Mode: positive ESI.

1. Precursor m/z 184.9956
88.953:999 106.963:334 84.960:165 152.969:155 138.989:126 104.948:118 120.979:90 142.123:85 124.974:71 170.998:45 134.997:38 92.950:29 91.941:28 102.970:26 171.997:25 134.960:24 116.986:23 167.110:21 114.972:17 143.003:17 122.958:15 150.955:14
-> Likely inorganic or metal-containing ion. Estimated probability 0.80. Eluted at 424 s.

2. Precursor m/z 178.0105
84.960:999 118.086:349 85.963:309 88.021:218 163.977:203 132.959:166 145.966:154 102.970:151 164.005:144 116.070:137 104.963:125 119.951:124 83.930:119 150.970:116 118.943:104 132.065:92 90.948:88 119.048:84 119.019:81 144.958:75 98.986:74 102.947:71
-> Likely inorganic or metal-containing ion. Estimated probability 0.80. Eluted at 421 s.

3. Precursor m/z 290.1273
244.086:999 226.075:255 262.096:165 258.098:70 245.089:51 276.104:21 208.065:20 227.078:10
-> Losses from the precursor: C2H4 to 262.096, C2H6O to 244.086. Eluted at 430 s.

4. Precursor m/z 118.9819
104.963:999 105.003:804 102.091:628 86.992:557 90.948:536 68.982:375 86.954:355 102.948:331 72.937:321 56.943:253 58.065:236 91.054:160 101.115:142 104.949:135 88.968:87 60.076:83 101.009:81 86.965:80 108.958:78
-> No confident match or formula. Eluted at 378 s.

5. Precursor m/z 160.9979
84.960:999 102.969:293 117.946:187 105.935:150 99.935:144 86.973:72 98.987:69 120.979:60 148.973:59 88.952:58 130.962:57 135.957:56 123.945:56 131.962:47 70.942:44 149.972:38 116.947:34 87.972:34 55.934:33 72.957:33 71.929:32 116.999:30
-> Likely inorganic or metal-containing ion. Estimated probability 0.80. Eluted at 383 s.

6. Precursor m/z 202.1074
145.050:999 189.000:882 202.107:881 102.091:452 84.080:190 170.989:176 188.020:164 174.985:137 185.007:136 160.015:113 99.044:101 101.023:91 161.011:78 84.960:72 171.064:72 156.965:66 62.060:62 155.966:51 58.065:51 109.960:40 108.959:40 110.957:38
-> Ion formula probably C9H16NO4+. Estimated probability 0.87. Eluted at 369 s.
Annotated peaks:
- 202.107 C9H16NO4+ precursor
- 145.050 C6H9O4+ (C3H7N lost)
- 102.091 C5H12NO+ (C4H4O3 lost)
- 101.023 C4H5O3+ (C5H11NO lost)
- 99.044 C5H7O2+ (C4H9NO2 lost)
- 84.080 C5H10N+ (C4H6O4 lost)
- 62.060 C2H8NO+ (C7H8O3 lost)
- 58.065 C3H8N+ (C6H8O4 lost)

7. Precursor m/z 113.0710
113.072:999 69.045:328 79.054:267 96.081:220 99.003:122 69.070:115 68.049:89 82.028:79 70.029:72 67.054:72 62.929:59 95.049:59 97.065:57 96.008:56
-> C5H9N2O+; most likely C5H8N2O as [M+H]+. No structure assigned. Eluted at 364 s.

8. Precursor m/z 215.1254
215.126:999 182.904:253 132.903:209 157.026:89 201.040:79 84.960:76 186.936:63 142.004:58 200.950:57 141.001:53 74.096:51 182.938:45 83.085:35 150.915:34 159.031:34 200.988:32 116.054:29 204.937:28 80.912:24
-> Unassigned. Eluted at 404 s.

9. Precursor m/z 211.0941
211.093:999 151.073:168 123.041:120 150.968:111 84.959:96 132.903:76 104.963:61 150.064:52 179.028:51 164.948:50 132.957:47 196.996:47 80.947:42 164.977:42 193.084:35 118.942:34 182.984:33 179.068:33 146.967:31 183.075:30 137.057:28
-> Losses from the precursor: H2O to 193.084, CH4O to 179.068, C2H4O2 to 151.073. Eluted at 415 s.

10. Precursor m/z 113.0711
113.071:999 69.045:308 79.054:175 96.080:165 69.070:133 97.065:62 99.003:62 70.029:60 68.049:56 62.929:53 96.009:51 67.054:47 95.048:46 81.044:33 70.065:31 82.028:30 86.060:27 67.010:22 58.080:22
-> C5H9N2O+; most likely C5H8N2O as [M+H]+. No structure assigned. Eluted at 422 s.

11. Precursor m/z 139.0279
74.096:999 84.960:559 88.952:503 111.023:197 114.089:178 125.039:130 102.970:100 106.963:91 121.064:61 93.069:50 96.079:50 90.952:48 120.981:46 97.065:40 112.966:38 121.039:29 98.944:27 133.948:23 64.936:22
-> Unknown. Eluted at 405 s.

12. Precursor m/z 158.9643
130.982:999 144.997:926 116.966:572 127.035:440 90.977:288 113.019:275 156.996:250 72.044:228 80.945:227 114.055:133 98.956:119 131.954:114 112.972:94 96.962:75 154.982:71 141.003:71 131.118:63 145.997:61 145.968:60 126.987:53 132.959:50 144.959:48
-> Losses from the precursor: HCN to 131.954. Eluted at 404 s.

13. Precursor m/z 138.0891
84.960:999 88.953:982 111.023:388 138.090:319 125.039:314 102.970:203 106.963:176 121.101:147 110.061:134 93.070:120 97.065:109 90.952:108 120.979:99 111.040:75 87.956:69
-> The ion is C6H13NNaO+. This ion alone may not settle the call. Much of the strong signal is not assigned to this ion. Eluted at 426 s.

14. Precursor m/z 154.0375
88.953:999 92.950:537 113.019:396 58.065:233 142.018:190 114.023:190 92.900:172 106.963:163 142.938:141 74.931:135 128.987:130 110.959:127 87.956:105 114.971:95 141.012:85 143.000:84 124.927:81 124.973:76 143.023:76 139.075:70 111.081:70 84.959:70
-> Unassigned. Eluted at 375 s.

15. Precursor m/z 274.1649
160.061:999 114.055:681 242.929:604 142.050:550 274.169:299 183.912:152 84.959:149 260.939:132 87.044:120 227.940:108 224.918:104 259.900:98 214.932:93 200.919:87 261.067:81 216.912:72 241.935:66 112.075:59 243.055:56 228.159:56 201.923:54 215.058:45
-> C13H24NO5+; most likely C13H23NO5 as [M+H]+. No structure assigned. Estimated probability 0.82. Eluted at 413 s.
Annotated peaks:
- 228.159 C12H22NO3+ (CH2O2 lost)
- 160.061 C6H10NO4+ (C7H14O lost)
- 142.050 C6H8NO3+ (C7H16O2 lost)
- 114.055 C5H8NO2+ (C8H16O3 lost)
- 112.075 C6H10NO+ (C7H14O4 lost)
- 87.044 C4H7O2+ (C9H17NO3 lost)

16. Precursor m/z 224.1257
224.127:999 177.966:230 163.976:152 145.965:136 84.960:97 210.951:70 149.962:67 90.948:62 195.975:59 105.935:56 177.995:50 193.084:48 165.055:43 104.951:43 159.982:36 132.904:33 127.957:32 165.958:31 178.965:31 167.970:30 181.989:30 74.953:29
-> Likely inorganic or metal-containing ion. Estimated probability 0.80. Eluted at 380 s.

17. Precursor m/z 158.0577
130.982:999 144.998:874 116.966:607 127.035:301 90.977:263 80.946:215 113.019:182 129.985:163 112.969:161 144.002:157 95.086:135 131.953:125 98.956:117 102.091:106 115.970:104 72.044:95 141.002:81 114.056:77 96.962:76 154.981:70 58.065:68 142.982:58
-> No confident match or formula. Eluted at 385 s.

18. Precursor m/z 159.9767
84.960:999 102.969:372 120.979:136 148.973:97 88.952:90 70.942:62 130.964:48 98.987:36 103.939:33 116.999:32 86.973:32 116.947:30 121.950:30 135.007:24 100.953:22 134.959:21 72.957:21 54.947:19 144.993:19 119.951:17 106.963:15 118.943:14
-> Likely inorganic or metal-containing ion. Estimated probability 0.80. Eluted at 389 s.

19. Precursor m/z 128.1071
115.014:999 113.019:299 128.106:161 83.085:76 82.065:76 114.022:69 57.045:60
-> Ion formula probably C7H14NO+. Much of the strong signal is not assigned to this ion. Eluted at 404 s.

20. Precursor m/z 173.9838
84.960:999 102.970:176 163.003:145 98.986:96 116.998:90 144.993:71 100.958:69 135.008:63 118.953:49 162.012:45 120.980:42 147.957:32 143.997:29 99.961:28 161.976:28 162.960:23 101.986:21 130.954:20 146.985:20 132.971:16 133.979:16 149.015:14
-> Likely inorganic or metal-containing ion. Estimated probability 0.80. Eluted at 418 s.

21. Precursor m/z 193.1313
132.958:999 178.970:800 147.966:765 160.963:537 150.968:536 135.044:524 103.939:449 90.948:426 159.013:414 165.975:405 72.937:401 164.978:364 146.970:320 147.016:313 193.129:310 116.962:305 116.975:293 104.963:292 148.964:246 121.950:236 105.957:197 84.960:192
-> Likely inorganic or metal-containing ion. Estimated probability 0.80. Eluted at 423 s.

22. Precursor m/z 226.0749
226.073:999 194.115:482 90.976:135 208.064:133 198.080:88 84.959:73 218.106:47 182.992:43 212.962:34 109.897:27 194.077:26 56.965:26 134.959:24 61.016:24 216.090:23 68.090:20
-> Losses from the precursor: H2O to 208.064, CO to 198.080. Eluted at 429 s.

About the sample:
Species: Mus musculus
Mass spectrometer: Q Exactive HF
Material: pancreatic islets
Title: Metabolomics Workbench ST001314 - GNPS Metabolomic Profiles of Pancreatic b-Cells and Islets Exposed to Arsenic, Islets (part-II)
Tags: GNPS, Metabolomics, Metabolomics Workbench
